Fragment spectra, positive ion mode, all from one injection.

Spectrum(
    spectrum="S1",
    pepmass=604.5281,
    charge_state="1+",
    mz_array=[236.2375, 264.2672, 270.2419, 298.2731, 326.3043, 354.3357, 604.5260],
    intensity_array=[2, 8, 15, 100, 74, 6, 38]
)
Ranked ion formulas (unconfirmed): C36H71NNaO4+ 0.12. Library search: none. Retention time: 13.4 min.

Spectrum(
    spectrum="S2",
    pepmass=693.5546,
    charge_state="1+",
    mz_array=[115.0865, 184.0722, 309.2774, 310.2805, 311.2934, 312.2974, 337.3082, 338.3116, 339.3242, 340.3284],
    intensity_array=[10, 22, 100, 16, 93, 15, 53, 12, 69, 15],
    label=["C5H11N2O+", "C5H15NO4P+", "C20H37O2+", "", "C20H39O2+", "", "C22H41O2+", "", "C22H43O2+", ""]
)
Ion C37H78N2O7P+, likely [M+H]+ of C37H77N2O7P; structure open. Likely class: Organic phosphoric acids and derivatives. A better scan would help confirm this. Retention time: 10.5 min.

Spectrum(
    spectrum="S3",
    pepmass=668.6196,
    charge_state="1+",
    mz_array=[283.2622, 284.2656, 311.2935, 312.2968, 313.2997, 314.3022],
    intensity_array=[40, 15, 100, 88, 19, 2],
    label=["C18H35O2+", "", "C20H39O2+", "", "", ""]
)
Tentative composition C41H82NO5+. Retention time: 10.6 min.

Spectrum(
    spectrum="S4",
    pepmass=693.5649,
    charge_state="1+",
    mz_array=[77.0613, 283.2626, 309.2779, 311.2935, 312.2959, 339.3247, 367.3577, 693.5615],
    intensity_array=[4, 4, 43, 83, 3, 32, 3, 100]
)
Ranked ion formulas (unconfirmed): C42H77O7+ 0.35. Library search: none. Retention time: 12.9 min.

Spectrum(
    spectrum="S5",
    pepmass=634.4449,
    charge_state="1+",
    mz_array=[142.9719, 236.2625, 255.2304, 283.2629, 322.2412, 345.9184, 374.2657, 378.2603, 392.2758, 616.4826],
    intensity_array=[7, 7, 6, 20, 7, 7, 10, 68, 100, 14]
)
Tentative composition C33H65NO8P+. A better scan would help confirm this. Retention time: 10.7 min.

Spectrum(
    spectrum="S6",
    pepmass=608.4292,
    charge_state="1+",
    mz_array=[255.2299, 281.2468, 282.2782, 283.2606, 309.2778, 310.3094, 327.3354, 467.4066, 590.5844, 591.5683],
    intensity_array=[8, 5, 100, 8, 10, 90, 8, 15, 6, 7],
    label=["C16H31O2+", "C18H33O2+", "C18H36NO+", "", "C20H37O2+", "C20H40NO+", "", "C29H55O4+", "", ""]
)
Likely the lipid PE 26:0 (C31H62NO8P, [M+H]+). Retention time: 10.7 min.

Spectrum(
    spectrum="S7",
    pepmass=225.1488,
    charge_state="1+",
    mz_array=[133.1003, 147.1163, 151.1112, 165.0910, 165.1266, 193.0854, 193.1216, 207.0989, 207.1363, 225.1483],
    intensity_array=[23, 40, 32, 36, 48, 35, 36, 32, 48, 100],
    label=["C10H13+", "C11H15+", "C10H15O+", "C10H13O2+", "C11H17O+", "", "C12H17O2+", "", "C13H19O2+", "C13H21O3+ (precursor)"]
)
Ion C13H21O3+, likely [M+H]+ of C13H20O3; structure open. Retention time: 1.6 min.

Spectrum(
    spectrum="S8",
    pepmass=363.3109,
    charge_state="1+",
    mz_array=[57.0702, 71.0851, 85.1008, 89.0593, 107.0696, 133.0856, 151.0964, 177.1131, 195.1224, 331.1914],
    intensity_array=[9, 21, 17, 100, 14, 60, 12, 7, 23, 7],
    label=["C4H9+", "C5H11+", "C6H13+", "", "C4H11O3+", "", "C6H15O4+", "", "C8H19O5+", ""]
)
Likely 3,6,9,12-Tetraoxatetracosan-1-ol, CCCCCCCCCCCCOCCOCCOCCOCCO or a close isomer (C20H42O5, [M+H]+). Likely class: Organooxygen compounds. Retention time: 15.9 min.
Candidates for C20H42O5 [M+H]+, with the chance of each: 3,6,9,12-Tetraoxatetracosan-1-ol, CCCCCCCCCCCCOCCOCCOCCOCCO, p=0.41; other, p=0.59

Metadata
MS platform: LTQ Orbitrap Elite
Study design: Coastal water and aerosol samples were collected near a sewage-polluted river mouth and at a reference site to test whether coastal water pollution transfers to air in sea spray aerosol. Non-targeted LC-MS/MS was used to find chemical links between polluted water and aerosol.
Run type: pooled QC
Title: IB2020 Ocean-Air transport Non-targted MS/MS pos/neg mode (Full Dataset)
